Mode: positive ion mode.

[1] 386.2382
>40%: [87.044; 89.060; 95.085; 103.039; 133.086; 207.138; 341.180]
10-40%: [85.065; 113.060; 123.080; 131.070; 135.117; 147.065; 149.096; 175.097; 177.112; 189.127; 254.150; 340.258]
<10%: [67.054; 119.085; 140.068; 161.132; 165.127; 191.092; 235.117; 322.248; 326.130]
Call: Neutral losses: C2H7N to 341.180. Assigned ions: 103.039 C4H7O3+, 87.044 C4H7O2+. C16H36NO9+; most likely C16H32O9 as [M+NH4]+. No structure assigned. tR 150 s.
Structure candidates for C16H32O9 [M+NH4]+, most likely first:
- 0.11 CCOC(=O)COCCOCCOCCOCCOCCOCCO
- 0.03 OCCOCCOCCOC=COCCOCCOCCOCCO (in silico)
- 0.86 something else

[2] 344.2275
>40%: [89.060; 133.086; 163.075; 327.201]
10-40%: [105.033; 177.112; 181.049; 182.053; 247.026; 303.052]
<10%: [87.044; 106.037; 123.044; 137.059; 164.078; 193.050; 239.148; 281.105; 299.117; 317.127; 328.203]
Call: Neutral losses: NH3 to 327.201. [M+NH4]+ of C14H30O8, probably heptaethylene glycol, OCCOCCOCCOCCOCCOCCOCCO. Likely class: Organooxygen compounds. tR 161 s.
Structure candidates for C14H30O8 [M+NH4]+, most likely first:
- 0.84 heptaethylene glycol, OCCOCCOCCOCCOCCOCCOCCO
- 0.16 something else

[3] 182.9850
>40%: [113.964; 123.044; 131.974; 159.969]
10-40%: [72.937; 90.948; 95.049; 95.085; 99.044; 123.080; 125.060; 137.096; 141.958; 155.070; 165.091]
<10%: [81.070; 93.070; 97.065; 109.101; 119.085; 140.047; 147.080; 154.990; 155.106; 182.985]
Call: Probably not a sample metabolite as such: iron adduct ion, FeC5H7N2O2+. tR 156 s.

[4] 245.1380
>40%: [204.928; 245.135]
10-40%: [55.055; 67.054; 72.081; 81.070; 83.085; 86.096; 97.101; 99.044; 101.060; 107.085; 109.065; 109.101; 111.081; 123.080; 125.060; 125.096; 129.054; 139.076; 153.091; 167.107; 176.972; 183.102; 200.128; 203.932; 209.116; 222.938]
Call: Neutral losses: 2 H2O to 209.116, C6H10O5 to 83.085. By mass alone: 125.096 C8H13O+, 125.060 C7H9O2+, 111.081 C7H11O+, 101.060 C5H9O2+, 99.044 C5H7O2+, 86.096 C5H12N+, 81.070 C6H9+, 72.081 C4H10N+. No confident formula. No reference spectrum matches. tR 153 s.

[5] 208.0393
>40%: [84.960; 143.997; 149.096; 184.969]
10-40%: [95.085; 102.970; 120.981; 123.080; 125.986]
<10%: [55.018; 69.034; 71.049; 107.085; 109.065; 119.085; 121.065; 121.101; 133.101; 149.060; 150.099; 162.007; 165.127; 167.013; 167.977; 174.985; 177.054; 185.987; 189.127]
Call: By mass alone: 71.049 C4H7O+, 55.018 C3H3O+. No confident formula. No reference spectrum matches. tR 159 s.

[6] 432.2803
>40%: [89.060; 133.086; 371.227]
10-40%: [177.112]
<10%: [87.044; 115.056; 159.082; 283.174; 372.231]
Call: [M+NH4]+ of C18H38O10, probably Nonaethylene glycol, OCCOCCOCCOCCOCCOCCOCCOCCOCCO. Likely class: Organooxygen compounds. tR 162 s.
Structure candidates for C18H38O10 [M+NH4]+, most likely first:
- 0.85 Nonaethylene glycol, OCCOCCOCCOCCOCCOCCOCCOCCOCCO
- 0.15 something else

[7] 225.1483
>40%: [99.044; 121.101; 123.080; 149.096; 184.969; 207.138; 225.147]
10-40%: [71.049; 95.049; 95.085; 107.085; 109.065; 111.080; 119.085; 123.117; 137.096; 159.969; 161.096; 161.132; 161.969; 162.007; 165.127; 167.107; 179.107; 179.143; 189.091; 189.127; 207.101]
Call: Neutral losses: H2O to 207.138, 2 H2O to 189.127, CH2O2 to 179.143, CH2O2 + H2O to 161.132. Peaks explained: 207.138 C13H19O2+, 123.080 C8H11O+, 99.044 C5H7O2+. C13H21O3+; most likely C13H20O3 as [M+H]+. No structure assigned. tR 154 s.

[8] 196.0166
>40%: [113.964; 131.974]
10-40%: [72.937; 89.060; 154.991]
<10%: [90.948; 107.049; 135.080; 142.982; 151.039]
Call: Probably not a sample metabolite as such: iron adduct ion, FeC6H10N3O+. tR 149 s.

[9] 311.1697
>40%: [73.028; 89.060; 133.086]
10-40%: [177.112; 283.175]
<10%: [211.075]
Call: Neutral losses: CO to 283.175. [M+H]+ of C13H26O8, probably O=COCCOCCOCCOCCOCCOCCO. Likely class: Carboxylic acids and derivatives. tR 156 s.
Structure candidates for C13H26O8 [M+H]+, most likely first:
- 0.71 O=COCCOCCOCCOCCOCCOCCO
- 0.03 O=C(O)CCOCCOCCOCCOCCOCCO
- 0.26 something else

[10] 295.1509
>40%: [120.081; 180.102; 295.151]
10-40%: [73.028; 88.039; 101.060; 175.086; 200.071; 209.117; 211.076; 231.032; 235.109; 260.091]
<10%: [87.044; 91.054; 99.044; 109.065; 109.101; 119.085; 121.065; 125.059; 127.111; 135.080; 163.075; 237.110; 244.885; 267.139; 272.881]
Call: By mass alone: 125.059 C7H9O2+, 120.081 C8H10N+, 109.101 C8H13+, 101.060 C5H9O2+, 99.044 C5H7O2+, 88.039 C3H6NO2+, 87.044 C4H7O2+, 73.028 C3H5O2+. No confident formula. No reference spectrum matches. tR 153 s.

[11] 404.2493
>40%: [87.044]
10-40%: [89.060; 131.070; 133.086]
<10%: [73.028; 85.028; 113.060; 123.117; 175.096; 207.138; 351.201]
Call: Ion formula probably C16H38NO10+. This ion alone may not settle the call. tR 150 s.

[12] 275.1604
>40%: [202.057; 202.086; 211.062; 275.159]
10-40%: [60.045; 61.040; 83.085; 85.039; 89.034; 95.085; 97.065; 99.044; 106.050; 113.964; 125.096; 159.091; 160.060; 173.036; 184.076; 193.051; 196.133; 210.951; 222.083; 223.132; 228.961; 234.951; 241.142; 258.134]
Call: Neutral losses: NH3 to 258.134. By mass alone: 125.096 C8H13O+, 106.050 C3H8NO3+, 99.044 C5H7O2+, 97.065 C6H9O+, 95.085 C7H11+, 85.039 C3H5N2O+, 83.085 C6H11+, 60.045 C2H6NO+. No confident formula. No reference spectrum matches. tR 158 s.

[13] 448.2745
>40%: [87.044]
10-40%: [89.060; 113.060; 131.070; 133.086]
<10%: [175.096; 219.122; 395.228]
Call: Ion formula probably C18H42NO11+. tR 162 s.

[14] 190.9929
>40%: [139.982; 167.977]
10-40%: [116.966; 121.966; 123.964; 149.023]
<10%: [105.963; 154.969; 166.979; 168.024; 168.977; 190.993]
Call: Likely inorganic or metal-containing ion. tR 151 s.

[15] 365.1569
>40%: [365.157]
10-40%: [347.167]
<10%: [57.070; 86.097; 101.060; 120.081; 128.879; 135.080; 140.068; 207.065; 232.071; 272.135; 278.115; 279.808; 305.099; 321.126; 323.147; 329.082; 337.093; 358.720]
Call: Ion formula probably C14H30KO8+. This ion alone may not settle the call. tR 153 s.

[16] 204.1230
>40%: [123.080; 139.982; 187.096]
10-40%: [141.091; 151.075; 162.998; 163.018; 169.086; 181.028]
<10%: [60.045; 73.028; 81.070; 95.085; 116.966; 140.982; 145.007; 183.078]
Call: Neutral losses: NH3 to 187.096, H2O + NH3 to 169.086. C9H18NO4+; most likely C9H14O4 as [M+NH4]+. No structure assigned. tR 148 s.

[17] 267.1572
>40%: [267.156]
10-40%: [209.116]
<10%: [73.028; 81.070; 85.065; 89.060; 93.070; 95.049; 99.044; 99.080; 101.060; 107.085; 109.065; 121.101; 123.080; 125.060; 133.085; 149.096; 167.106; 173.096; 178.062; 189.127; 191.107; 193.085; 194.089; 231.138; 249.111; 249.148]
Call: Neutral losses: H2O to 249.148. Ion formula probably C13H24NaO4+. This spectrum alone may not be enough to confirm it. tR 160 s.

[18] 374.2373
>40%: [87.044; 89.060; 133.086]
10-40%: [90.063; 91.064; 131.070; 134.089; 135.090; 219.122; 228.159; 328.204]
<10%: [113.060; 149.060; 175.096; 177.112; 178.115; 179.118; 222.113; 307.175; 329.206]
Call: By mass alone: 131.070 C6H11O3+, 113.060 C6H9O2+, 89.060 C4H9O2+, 87.044 C4H7O2+. No confident formula. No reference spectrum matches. tR 153 s.

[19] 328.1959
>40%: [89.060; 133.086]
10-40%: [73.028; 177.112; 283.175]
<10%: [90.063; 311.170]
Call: Neutral losses: CH3NO to 283.175. Peaks explained: 283.175 C12H27O7+, 89.060 C4H9O2+, 73.028 C3H5O2+. [M+NH4]+ of C13H26O8, probably O=COCCOCCOCCOCCOCCOCCO. Likely class: Carboxylic acids and derivatives. tR 149 s.
Structure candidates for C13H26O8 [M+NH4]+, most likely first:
- 0.75 O=COCCOCCOCCOCCOCCOCCO
- 0.25 something else

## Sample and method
Source given for the study: built environment
Acquired on: Q Exactive
Preparation in this study: Cotton swabs moistened with 50% ethanol; extracted in ethanol-water (1:1); C18 reverse phase LC, positive ESI, Q Exactive Plus; sulfadimethoxine internal standard.
Run details: material: metal surface swab; setting: research building; extract: 50% ethanol; surface location: building_door_handle; method: C18 positive ESI Q Exactive Plus
Study: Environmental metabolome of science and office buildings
Keywords: built environment
MassIVE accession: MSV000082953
